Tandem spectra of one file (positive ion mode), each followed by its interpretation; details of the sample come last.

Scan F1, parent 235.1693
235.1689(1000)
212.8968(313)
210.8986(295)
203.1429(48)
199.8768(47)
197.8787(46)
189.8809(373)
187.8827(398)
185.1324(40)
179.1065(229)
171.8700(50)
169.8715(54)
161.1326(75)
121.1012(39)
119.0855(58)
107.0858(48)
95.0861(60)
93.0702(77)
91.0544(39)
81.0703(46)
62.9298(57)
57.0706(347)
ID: Likely formula C15H22O2 ([M+H]+, ion C15H23O2+). Retention 3.5 min.

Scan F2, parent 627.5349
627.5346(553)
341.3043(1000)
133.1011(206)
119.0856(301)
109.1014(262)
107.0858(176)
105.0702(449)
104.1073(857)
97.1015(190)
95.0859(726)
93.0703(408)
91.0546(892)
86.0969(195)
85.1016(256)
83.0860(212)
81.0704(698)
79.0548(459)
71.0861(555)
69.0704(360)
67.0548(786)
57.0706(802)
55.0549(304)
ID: Small ions: 133.1011 C10H13+, 119.0856 C9H11+, 109.1014 C8H13+, 107.0858 C8H11+, 105.0702 C8H9+, 104.1073 C5H14NO+, 97.1015 C7H13+, 95.0859 C7H11+, 93.0703 C7H9+, 91.0546 C7H7+, 86.0969 C5H12N+, 85.1016 C6H13+, 83.0860 C6H11+, 81.0704 C6H9+, 79.0548 C6H7+, 71.0861 C5H11+, 69.0704 C5H9+, 67.0548 C5H7+, 57.0706 C4H9+, 55.0549 C4H7+. Commonly read as 104.1073 (choline), 91.0546 (benzyl or tropylium), though other structures fit. Retention 3.5 min.

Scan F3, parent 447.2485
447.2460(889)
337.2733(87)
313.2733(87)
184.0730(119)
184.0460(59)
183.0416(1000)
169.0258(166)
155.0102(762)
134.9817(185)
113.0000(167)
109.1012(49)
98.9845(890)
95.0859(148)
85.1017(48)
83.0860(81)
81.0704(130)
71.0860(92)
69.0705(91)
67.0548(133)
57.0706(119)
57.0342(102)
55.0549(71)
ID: Candidate ion formulas, none certain: C20H41NaO7P+ (score 0.24, explains 97%). Small ions: 95.0859 C7H11+, 83.0860 C6H11+, 81.0704 C6H9+, 71.0860 C5H11+, 69.0705 C5H9+, 67.0548 C5H7+, 57.0706 C4H9+, 57.0342 C3H5O+, 55.0549 C4H7+. Retention 3.6 min.

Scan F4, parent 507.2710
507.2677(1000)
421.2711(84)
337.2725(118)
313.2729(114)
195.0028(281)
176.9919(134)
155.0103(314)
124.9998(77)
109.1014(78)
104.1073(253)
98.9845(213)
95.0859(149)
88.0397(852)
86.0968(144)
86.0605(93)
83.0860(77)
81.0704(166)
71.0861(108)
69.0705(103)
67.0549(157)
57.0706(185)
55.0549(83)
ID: Small ions: 109.1014 C8H13+, 104.1073 C5H14NO+, 95.0859 C7H11+, 88.0397 C3H6NO2+, 86.0968 C5H12N+, 86.0605 C4H8NO+, 83.0860 C6H11+, 81.0704 C6H9+, 71.0861 C5H11+, 69.0705 C5H9+, 67.0549 C5H7+, 57.0706 C4H9+, 55.0549 C4H7+. Commonly read as 104.1073 (choline), though other structures fit. Retention 3.6 min.

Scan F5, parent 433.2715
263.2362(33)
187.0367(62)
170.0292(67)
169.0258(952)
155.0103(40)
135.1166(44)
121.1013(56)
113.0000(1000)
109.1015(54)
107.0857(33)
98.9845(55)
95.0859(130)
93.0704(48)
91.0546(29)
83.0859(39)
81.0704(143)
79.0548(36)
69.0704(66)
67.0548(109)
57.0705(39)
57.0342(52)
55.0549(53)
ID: Likely formula C22H41O6P ([M+H]+, ion C22H42O6P+). Retention 3.6 min.
Ranked candidates: CCCCCCCCC=CCCCCCCCC(=O)OCC1COP(=O)(OC)O1 as [M+H]+ (26%); CCCCCC=CCC=CCCCCCCC=COCC(O)COP(=O)(O)OC as [M+H]+ (in silico) (9%); CCCCCCCCC=CCCCCCCCC(=O)OCC(O)COP(=O)(O)OC as [M+H-H2O]+ (3%); none of these (62%)
Fragment ions: 187.0367 = C4H12O6P+; 169.0258 = C4H10O5P+; 155.0103 = C3H8O5P+; 135.1166 = C10H15+; 121.1013 = C9H13+; 113.0000 = CH6O4P+; 109.1015 = C8H13+; 98.9845 = H4O4P+; 95.0859 = C7H11+; 93.0704 = C7H9+; 81.0704 = C6H9+; 69.0704 = C5H9+; 67.0548 = C5H7+; 57.0342 = C3H5O+; 55.0549 = C4H7+

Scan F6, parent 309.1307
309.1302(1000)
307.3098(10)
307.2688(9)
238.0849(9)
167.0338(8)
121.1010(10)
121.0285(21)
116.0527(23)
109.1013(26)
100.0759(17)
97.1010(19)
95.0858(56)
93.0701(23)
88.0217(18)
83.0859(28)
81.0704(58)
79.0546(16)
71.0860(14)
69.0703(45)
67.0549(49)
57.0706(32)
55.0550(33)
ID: Best ion formula, uncertain: C11H21N2O8+. This spectrum alone may not be enough to confirm it. Retention 3.6 min.
Ranked candidates for C11H20N2O8 [M+H]+: NC(=O)CCC(NCC(=O)C(O)C(O)C(O)CO)C(=O)O (30%); none of these (70%)
Fragment ions: 309.1302 = C11H21N2O8+ (precursor); 167.0338 = C8H7O4+; 121.1010 = C9H13+; 121.0285 = C7H5O2+; 109.1013 = C8H13+; 100.0759 = C5H10NO+; 97.1010 = C7H13+; 95.0858 = C7H11+; 93.0701 = C7H9+; 83.0859 = C6H11+; 81.0704 = C6H9+; 79.0546 = C6H7+; 71.0860 = C5H11+; 69.0703 = C5H9+; 67.0549 = C5H7+; 57.0706 = C4H9+; 55.0550 = C4H7+

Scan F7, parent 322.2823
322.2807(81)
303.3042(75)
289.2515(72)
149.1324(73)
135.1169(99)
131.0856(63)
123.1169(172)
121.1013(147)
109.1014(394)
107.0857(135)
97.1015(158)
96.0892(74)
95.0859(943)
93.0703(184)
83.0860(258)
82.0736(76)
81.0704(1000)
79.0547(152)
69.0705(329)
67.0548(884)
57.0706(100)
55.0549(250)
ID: Best ion formula, uncertain: C21H37O2+. The selected precursor is its M+1 isotope peak. Retention 3.6 min.

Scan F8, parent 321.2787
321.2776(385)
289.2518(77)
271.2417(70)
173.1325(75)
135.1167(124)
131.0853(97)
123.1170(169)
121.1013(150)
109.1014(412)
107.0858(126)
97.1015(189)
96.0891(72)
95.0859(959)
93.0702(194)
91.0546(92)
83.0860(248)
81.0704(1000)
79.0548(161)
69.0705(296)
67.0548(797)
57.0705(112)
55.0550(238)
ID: A weak lead: FA 20:2;O methyl ester, C21H38O3, [M+H-H2O]+. Retention 3.6 min.
Fragment ions: 321.2776 = C21H37O2+ (precursor); 289.2518 = C20H33O+ (CH4O lost); 271.2417 = C20H31+ (CH6O2 lost); 173.1325 = C13H17+; 135.1167 = C10H15+; 131.0853 = C10H11+; 123.1170 = C9H15+; 121.1013 = C9H13+; 109.1014 = C8H13+; 107.0858 = C8H11+; 97.1015 = C7H13+; 95.0859 = C7H11+; 93.0702 = C7H9+; 91.0546 = C7H7+; 83.0860 = C6H11+; 81.0704 = C6H9+; 79.0548 = C6H7+; 69.0705 = C5H9+; 67.0548 = C5H7+; 57.0705 = C4H9+; 55.0550 = C4H7+

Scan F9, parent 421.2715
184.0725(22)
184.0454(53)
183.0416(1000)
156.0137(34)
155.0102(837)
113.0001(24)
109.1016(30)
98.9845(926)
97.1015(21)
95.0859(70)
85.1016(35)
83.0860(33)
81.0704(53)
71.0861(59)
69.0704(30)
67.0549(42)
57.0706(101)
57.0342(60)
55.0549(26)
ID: Best ion formula, uncertain: C21H42O6P+. Retention 3.6 min.
Fragment ions: 183.0416 = C5H12O5P+; 155.0102 = C3H8O5P+; 98.9845 = H4O4P+; 95.0859 = C7H11+; 81.0704 = C6H9+; 71.0861 = C5H11+; 67.0549 = C5H7+; 57.0706 = C4H9+; 57.0342 = C3H5O+

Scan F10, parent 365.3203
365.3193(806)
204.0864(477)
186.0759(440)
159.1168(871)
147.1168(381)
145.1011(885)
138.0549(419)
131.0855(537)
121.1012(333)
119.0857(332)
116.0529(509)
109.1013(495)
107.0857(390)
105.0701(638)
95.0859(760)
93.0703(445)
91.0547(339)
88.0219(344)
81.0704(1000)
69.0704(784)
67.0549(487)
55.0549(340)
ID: Composition C27H41+; not identified further. A better scan would help confirm this. Retention 3.6 min.
Ranked candidates for C27H44O2 [M+H-2H2O]+: CC(C)=CCCC(C)C1CCC2C3C(O)C=C4CC(O)CCC4(C)C3CCC12C (8%); cholesta-5,7-dien-3beta,25-diol, CC(CCCC(C)(C)O)C1CCC2C3=CC=C4CC(O)CCC4(C)C3CCC21C (3%); none of these (89%)
Fragment ions: 365.3193 = C27H41+ (precursor); 159.1168 = C12H15+; 147.1168 = C11H15+; 145.1011 = C11H13+; 131.0855 = C10H11+; 121.1012 = C9H13+; 119.0857 = C9H11+; 109.1013 = C8H13+; 107.0857 = C8H11+; 105.0701 = C8H9+; 95.0859 = C7H11+; 93.0703 = C7H9+; 91.0547 = C7H7+; 81.0704 = C6H9+; 69.0704 = C5H9+; 67.0549 = C5H7+; 55.0549 = C4H7+

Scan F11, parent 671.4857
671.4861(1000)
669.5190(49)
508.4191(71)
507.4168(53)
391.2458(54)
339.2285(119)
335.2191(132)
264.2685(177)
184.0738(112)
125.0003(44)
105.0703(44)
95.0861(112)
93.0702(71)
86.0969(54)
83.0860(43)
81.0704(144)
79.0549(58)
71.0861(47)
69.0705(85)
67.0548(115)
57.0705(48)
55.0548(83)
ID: Candidate ion formulas, none certain: C36H67N2O9+ (score 0.17, explains 88%). Small ions: 105.0703 C8H9+, 95.0861 C7H11+, 93.0702 C7H9+, 86.0969 C5H12N+, 83.0860 C6H11+, 81.0704 C6H9+, 79.0549 C6H7+, 71.0861 C5H11+, 69.0705 C5H9+, 67.0548 C5H7+, 57.0705 C4H9+, 55.0548 C4H7+. Retention 3.6 min.

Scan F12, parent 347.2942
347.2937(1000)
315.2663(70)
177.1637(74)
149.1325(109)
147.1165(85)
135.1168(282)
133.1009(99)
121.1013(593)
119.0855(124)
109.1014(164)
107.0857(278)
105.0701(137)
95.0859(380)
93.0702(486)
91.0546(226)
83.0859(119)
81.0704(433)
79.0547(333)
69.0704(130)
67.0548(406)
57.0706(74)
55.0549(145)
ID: Likely the lipid FA 23:4 (C23H38O2, [M+H]+). Retention 3.6 min.
Fragment ions: 347.2937 = C23H39O2+ (precursor); 177.1637 = C13H21+; 149.1325 = C11H17+; 147.1165 = C11H15+; 135.1168 = C10H15+; 133.1009 = C10H13+; 121.1013 = C9H13+; 119.0855 = C9H11+; 109.1014 = C8H13+; 107.0857 = C8H11+; 105.0701 = C8H9+; 95.0859 = C7H11+; 93.0702 = C7H9+; 91.0546 = C7H7+; 83.0859 = C6H11+; 81.0704 = C6H9+; 79.0547 = C6H7+; 69.0704 = C5H9+; 67.0548 = C5H7+; 57.0706 = C4H9+; 55.0549 = C4H7+

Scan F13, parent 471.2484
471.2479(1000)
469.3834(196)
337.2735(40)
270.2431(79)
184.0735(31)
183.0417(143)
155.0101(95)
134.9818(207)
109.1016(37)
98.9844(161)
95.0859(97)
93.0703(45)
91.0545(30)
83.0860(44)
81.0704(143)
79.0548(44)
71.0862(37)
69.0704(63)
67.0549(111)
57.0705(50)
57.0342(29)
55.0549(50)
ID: Likely formula C22H41O7P ([M+Na]+, ion C22H41NaO7P+). Retention 3.6 min.
Ranked candidates for C22H41O7P [M+Na]+: CCCCCC=CCC=CCCCCCCCC(=O)OCC(O)COP(=O)(O)OC (48%); CCCCCC=CCC=CCCCCCCCC(=O)OC(CO)COP(=O)(O)OC (in silico) (4%); none of these (48%)
Fragment ions: 471.2479 = C22H41NaO7P+ (precursor); 184.0735 = C9H12O4+•; 134.9818 = CH5NaO4P+; 109.1016 = C8H13+; 95.0859 = C7H11+; 93.0703 = C7H9+; 91.0545 = C7H7+; 83.0860 = C6H11+; 81.0704 = C6H9+; 79.0548 = C6H7+; 71.0862 = C5H11+; 69.0704 = C5H9+; 67.0549 = C5H7+; 57.0705 = C4H9+; 57.0342 = C3H5O+; 55.0549 = C4H7+

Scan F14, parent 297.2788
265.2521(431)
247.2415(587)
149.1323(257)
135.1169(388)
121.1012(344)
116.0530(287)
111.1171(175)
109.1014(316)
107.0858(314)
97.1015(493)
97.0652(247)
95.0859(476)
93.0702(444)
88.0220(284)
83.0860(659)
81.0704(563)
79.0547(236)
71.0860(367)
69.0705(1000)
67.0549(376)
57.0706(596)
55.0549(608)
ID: A weak lead: FA 18:1 methyl ester, C19H36O2, [M+H]+. Retention 3.7 min.
Fragment ions: 265.2521 = C18H33O+ (CH4O lost); 247.2415 = C18H31+ (CH6O2 lost); 149.1323 = C11H17+; 135.1169 = C10H15+; 121.1012 = C9H13+; 111.1171 = C8H15+; 109.1014 = C8H13+; 107.0858 = C8H11+; 97.1015 = C7H13+; 97.0652 = C6H9O+; 95.0859 = C7H11+; 93.0702 = C7H9+; 83.0860 = C6H11+; 81.0704 = C6H9+; 79.0547 = C6H7+; 71.0860 = C5H11+; 69.0705 = C5H9+; 67.0549 = C5H7+; 57.0706 = C4H9+; 55.0549 = C4H7+

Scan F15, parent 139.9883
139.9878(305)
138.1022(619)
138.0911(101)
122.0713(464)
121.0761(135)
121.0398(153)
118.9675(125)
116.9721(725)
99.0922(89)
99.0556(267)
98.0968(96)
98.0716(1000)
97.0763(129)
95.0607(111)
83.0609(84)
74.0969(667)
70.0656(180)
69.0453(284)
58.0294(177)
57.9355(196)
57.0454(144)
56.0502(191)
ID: Reads as inorganic or metal-containing ion. A better scan would help confirm this. Retention 3.7 min.

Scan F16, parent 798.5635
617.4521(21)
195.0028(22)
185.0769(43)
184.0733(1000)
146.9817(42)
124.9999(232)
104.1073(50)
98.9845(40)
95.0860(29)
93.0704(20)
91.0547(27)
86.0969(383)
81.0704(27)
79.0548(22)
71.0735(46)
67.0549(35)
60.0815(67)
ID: Best ion formula, uncertain: C44H81NO9P+. Another ion of the same compound would help confirm this. Retention 3.7 min.
Fragment ions: 184.0733 = C5H15NO4P+; 124.9999 = C2H6O4P+; 104.1073 = C5H14NO+; 98.9845 = H4O4P+; 86.0969 = C5H12N+; 60.0815 = C3H10N+

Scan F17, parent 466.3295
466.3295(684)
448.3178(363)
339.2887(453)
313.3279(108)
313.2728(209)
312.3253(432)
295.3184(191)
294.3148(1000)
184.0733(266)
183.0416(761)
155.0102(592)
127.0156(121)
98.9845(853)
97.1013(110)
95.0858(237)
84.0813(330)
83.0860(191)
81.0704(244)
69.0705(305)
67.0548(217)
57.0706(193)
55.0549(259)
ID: Likely the lipid LPE O-18:1 (C23H48NO6P, [M+H]+). Retention 3.7 min.
Fragment ions: 466.3295 = C23H49NO6P+ (precursor); 448.3178 = C23H47NO5P+ (H2O lost); 339.2887 = C21H39O3+; 313.2728 = C19H37O3+; 312.3253 = C20H42NO+; 294.3148 = C20H40N+; 184.0733 = C5H15NO4P+; 183.0416 = C5H12O5P+; 155.0102 = C3H8O5P+; 127.0156 = C2H8O4P+; 98.9845 = H4O4P+; 97.1013 = C7H13+; 95.0858 = C7H11+; 84.0813 = C5H10N+; 83.0860 = C6H11+; 81.0704 = C6H9+; 69.0705 = C5H9+; 67.0548 = C5H7+; 57.0706 = C4H9+; 55.0549 = C4H7+

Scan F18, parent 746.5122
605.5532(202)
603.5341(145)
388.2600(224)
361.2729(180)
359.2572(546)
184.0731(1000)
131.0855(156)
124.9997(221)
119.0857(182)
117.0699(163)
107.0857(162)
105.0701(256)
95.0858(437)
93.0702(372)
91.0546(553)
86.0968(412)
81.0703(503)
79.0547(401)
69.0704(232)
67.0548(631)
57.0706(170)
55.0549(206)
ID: Best ion formula, uncertain: C41H74NNaO7P+. Another ion of the same compound would help confirm this. Retention 3.7 min.
Fragment ions: 605.5532 = C39H73O4+; 131.0855 = C10H11+; 119.0857 = C9H11+; 117.0699 = C9H9+; 107.0857 = C8H11+; 105.0701 = C8H9+; 95.0858 = C7H11+; 93.0702 = C7H9+; 91.0546 = C7H7+; 86.0968 = C5H12N+; 81.0703 = C6H9+; 79.0547 = C6H7+; 69.0704 = C5H9+; 67.0548 = C5H7+; 57.0706 = C4H9+; 55.0549 = C4H7+

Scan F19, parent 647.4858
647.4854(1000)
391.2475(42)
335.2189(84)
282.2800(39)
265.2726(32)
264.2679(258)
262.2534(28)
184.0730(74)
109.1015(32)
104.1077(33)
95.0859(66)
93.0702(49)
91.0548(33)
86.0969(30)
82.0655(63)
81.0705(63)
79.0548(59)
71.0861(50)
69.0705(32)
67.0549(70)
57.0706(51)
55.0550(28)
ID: Small ions: 109.1015 C8H13+, 104.1077 C5H14NO+, 95.0859 C7H11+, 93.0702 C7H9+, 91.0548 C7H7+, 86.0969 C5H12N+, 82.0655 C5H8N+, 81.0705 C6H9+, 79.0548 C6H7+, 71.0861 C5H11+, 69.0705 C5H9+, 67.0549 C5H7+, 57.0706 C4H9+, 55.0550 C4H7+. Retention 3.7 min.

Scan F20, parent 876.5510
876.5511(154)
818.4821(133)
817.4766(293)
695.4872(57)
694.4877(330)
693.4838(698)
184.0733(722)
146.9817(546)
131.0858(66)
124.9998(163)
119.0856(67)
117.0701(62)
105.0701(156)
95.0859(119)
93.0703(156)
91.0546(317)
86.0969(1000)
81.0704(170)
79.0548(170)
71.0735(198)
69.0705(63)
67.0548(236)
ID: Likely the lipid PC 42:10 (C50H80NO8P, [M+Na]+). Retention 3.7 min.
Fragment ions: 876.5511 = C50H80NNaO8P+ (precursor); 817.4766 = C47H71NaO8P+ (C3H9N lost); 146.9817 = C2H5NaO4P+; 131.0858 = C10H11+; 119.0856 = C9H11+; 117.0701 = C9H9+; 105.0701 = C8H9+; 95.0859 = C7H11+; 93.0703 = C7H9+; 91.0546 = C7H7+; 86.0969 = C5H12N+; 81.0704 = C6H9+; 79.0548 = C6H7+; 69.0705 = C5H9+; 67.0548 = C5H7+

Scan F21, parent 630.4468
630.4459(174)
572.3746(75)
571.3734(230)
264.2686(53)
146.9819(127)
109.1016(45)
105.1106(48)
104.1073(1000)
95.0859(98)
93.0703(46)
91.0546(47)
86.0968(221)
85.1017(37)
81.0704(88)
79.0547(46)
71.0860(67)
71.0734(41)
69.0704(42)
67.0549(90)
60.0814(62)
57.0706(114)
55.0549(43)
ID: A weak lead: LPC 24:0, C32H66NO7P, [M+Na]+. Retention 3.7 min.
Fragment ions: 630.4459 = C32H66NNaO7P+ (precursor); 571.3734 = C29H57NaO7P+ (C3H9N lost); 264.2686 = C18H34N+; 146.9819 = C2H5NaO4P+; 109.1016 = C8H13+; 104.1073 = C5H14NO+; 95.0859 = C7H11+; 93.0703 = C7H9+; 91.0546 = C7H7+; 86.0968 = C5H12N+; 81.0704 = C6H9+; 79.0547 = C6H7+; 71.0860 = C5H11+; 69.0704 = C5H9+; 67.0549 = C5H7+; 60.0814 = C3H10N+; 57.0706 = C4H9+; 55.0549 = C4H7+

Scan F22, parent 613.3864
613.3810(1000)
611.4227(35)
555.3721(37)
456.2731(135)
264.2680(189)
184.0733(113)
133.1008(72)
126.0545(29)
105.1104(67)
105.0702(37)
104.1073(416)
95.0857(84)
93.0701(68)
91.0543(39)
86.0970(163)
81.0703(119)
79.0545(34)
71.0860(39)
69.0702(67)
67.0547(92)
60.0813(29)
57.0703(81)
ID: Small ions: 133.1008 C10H13+, 105.0702 C8H9+, 104.1073 C5H14NO+, 95.0857 C7H11+, 93.0701 C7H9+, 91.0543 C7H7+, 86.0970 C5H12N+, 81.0703 C6H9+, 79.0545 C6H7+, 71.0860 C5H11+, 69.0702 C5H9+, 67.0547 C5H7+, 60.0813 C3H10N+, 57.0703 C4H9+. Commonly read as 104.1073 (choline), though other structures fit. Retention 3.7 min.

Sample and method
Instrument: Q Exactive Plus
Run type: pooled QC
Method: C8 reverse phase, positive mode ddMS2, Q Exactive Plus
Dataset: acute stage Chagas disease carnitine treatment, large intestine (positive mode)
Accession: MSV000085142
